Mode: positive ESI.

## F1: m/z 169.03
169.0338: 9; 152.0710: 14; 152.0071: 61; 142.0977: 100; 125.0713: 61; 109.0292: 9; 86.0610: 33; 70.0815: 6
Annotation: No confident formula. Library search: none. RT = 220 s

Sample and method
Sample origin: Burkholderia_sp
Acquired on: Q Exactive
Preparation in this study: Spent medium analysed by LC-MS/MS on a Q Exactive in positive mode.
This injection: strain: URHA0054; treatment: bacterial isolate incubation in plant exudates; method: Q Exactive, positive mode, LC-MS/MS; material: spent medium
Data set: Avena isolates exudates uptake
